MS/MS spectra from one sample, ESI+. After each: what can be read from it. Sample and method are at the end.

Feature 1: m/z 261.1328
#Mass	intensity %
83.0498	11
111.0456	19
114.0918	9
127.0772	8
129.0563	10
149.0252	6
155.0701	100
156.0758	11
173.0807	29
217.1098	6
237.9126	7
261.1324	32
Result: Likely magnesium adduct ion: MgC12H19N3O2+. Observed at 0.2 min.

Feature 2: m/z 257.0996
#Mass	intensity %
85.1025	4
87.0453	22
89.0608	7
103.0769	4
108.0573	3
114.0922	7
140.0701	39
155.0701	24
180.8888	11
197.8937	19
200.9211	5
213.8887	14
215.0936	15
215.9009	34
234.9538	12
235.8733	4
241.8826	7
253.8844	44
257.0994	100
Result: The ion is C10H18NaO6+. Another ion of the same compound would help confirm this. Some main peaks are unassigned, so the spectrum may be mixed. Observed at 0.2 min.

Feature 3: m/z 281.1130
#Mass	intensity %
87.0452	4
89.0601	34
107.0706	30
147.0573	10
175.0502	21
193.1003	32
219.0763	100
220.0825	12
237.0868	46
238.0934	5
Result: Best ion formula, uncertain: C13H17N2O5+. A better scan would help confirm this. Observed at 0.3 min.
Assigned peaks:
- 87.0452: C4H7O2+
- 89.0601: C4H9O2+
- 107.0706: C4H11O3+
- 147.0573: C8H7N2O+
- 175.0502: C9H7N2O2+
- 219.0763: C11H11N2O3+ loss of C2H6O2
- 237.0868: C11H13N2O4+ loss of C2H4O
Structure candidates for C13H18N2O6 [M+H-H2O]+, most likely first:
- Cc1ccc(NC(=O)OCCO)cc1NC(=O)OCCO 0.21
- other 0.79

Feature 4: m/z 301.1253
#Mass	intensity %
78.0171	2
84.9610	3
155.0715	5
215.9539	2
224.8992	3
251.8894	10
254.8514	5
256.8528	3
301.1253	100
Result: Best ion formula, uncertain: C12H22NaO7+. A better scan would help confirm this. Observed at 0.3 min.

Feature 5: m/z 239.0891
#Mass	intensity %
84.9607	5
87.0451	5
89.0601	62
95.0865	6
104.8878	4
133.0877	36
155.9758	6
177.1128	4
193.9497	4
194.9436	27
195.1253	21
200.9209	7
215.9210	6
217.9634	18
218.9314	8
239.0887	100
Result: [M+Na]+ of C10H16O5; best candidate, uncertain: Lactone G (AA-DEG), O=C1CCCCC(=O)OCCOCCO1. Another ion of the same compound would help confirm this. Observed at 0.3 min.
Assigned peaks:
- 87.0451: C4H7O2+
- 89.0601: C4H9O2+
- 95.0865: C7H11+
- 133.0877: C6H13O3+
- 239.0887: precursor

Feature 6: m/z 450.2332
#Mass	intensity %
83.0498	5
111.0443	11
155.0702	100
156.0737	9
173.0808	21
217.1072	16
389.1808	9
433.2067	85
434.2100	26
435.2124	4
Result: Likely 1,4,7,14,17,20-hexaoxacyclohexacosane-8,13,21,26-tetrone, O=C1CCCCC(=O)OCCOCCOC(=O)CCCCC(=O)OCCOCCO1 (C20H32O10, [M+NH4]+). Class: Carboxylic acids and derivatives. Observed at 0.3 min.
Assigned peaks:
- 83.0498: C5H7O+
- 111.0443: C6H7O2+
- 155.0702: C8H11O3+
- 173.0808: C8H13O4+
- 217.1072: C10H17O5+
- 389.1808: C18H29O9+ loss of C2H7NO
- 433.2067: C20H33O10+ loss of NH3
Structure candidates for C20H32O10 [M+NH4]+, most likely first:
- 1,4,7,14,17,20-hexaoxacyclohexacosane-8,13,21,26-tetrone, O=C1CCCCC(=O)OCCOCCOC(=O)CCCCC(=O)OCCOCCO1 0.74
- other 0.26

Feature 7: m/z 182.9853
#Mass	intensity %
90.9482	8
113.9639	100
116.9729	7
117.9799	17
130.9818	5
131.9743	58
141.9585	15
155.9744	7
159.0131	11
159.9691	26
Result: Likely inorganic or metal-containing ion. Observed at 0.3 min.

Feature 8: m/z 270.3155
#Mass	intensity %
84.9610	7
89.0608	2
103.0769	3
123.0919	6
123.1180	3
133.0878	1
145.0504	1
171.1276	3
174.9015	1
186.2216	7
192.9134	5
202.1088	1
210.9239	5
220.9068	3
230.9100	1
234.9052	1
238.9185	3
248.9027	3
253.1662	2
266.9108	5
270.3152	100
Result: Best ion formula, uncertain: C18H40N+. A better scan would help confirm this. Observed at 0.4 min.

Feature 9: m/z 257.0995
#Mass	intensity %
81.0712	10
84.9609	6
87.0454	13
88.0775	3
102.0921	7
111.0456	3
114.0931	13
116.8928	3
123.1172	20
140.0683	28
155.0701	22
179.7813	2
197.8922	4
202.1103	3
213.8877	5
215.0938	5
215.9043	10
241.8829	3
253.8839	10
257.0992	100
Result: The ion is C10H18NaO6+. Another ion of the same compound would help confirm this. Observed at 0.4 min.

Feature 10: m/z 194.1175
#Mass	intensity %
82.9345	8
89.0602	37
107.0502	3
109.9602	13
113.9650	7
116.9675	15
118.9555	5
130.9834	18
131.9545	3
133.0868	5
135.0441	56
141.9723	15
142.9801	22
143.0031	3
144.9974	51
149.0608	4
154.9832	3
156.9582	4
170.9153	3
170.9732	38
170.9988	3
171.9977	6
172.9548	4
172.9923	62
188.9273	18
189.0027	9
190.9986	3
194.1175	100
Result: Best ion formula, uncertain: C11H16NO2+. Some main peaks are unassigned, so the spectrum may be mixed. Observed at 0.4 min.

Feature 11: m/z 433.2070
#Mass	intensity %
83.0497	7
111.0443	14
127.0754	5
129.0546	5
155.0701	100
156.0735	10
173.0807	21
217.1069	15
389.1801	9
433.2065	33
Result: [M+H]+ of C20H32O10; best candidate, uncertain: 1,4,7,14,17,20-hexaoxacyclohexacosane-8,13,21,26-tetrone, O=C1CCCCC(=O)OCCOCCOC(=O)CCCCC(=O)OCCOCCO1. Class: Carboxylic acids and derivatives. Observed at 0.4 min.
Assigned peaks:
- 83.0497: C5H7O+
- 111.0443: C6H7O2+
- 127.0754: C7H11O2+
- 129.0546: C6H9O3+
- 155.0701: C8H11O3+
- 173.0807: C8H13O4+
- 217.1069: C10H17O5+
- 389.1801: C18H29O9+ loss of C2H4O
- 433.2065: precursor
Structure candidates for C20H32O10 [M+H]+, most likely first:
- 1,4,7,14,17,20-hexaoxacyclohexacosane-8,13,21,26-tetrone, O=C1CCCCC(=O)OCCOCCOC(=O)CCCCC(=O)OCCOCCO1 0.67
- other 0.33

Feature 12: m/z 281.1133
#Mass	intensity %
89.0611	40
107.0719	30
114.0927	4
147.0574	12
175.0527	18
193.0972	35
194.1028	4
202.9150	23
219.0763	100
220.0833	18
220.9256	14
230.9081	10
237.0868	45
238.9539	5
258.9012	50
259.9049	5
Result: Best ion formula, uncertain: C13H17N2O5+. Observed at 0.4 min.
Assigned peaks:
- 89.0611: C4H9O2+
- 107.0719: C4H11O3+
- 114.0927: C6H12NO+
- 147.0574: C8H7N2O+
- 175.0527: C9H7N2O2+
- 193.0972: C10H13N2O2+ loss of C3H4O3
- 219.0763: C11H11N2O3+ loss of C2H6O2
- 237.0868: C11H13N2O4+ loss of C2H4O
Structure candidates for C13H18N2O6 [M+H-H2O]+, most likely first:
- Cc1ccc(NC(=O)OCCO)cc1NC(=O)OCCO 0.30
- other 0.70

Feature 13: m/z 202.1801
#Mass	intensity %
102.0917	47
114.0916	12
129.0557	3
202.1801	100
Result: [M+H]+ of C11H23NO2; best candidate, uncertain: 4-Hydroxy-1-(2-hydroxyethyl)-2,2,6,6-tetramethylpiperidine, CC1(C)CC(O)CC(C)(C)N1CCO. Class: Piperidines. Observed at 0.4 min.
Assigned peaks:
- 102.0917: C5H12NO+
- 114.0916: C6H12NO+ loss of C5H12O
- 202.1801: precursor
Structure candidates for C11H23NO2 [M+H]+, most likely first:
- 4-Hydroxy-1-(2-hydroxyethyl)-2,2,6,6-tetramethylpiperidine, CC1(C)CC(O)CC(C)(C)N1CCO 0.67
- 1-(2-hydroxyethyl)-2,2,5,6-tetramethylpiperidin-4-ol, CC1C(O)CC(C)(C)N(CCO)C1C 0.03
- other 0.30

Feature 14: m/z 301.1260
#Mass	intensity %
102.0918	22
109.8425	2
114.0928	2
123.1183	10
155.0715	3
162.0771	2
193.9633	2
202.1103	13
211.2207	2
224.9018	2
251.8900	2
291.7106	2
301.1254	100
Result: Best ion formula, uncertain: C10H17N6O5+. Another ion of the same compound would help confirm this. Observed at 0.4 min.
Assigned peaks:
- 102.0918: C5H12NO+
- 114.0928: C6H12NO+
- 301.1254: precursor

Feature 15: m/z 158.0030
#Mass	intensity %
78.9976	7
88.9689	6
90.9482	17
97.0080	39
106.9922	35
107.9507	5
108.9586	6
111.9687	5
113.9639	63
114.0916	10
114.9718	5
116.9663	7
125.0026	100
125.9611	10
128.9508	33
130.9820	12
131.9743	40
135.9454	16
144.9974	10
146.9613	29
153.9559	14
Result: Likely inorganic or metal-containing ion. Observed at 0.4 min.

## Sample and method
Species: Homo sapiens
MS platform: Q Exactive
Study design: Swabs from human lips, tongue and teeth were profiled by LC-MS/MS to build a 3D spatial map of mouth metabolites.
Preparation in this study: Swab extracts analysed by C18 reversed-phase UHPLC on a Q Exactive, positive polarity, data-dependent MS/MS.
Material: mouth swab
Method: C18 RP-UHPLC, Q Exactive, positive mode
Study: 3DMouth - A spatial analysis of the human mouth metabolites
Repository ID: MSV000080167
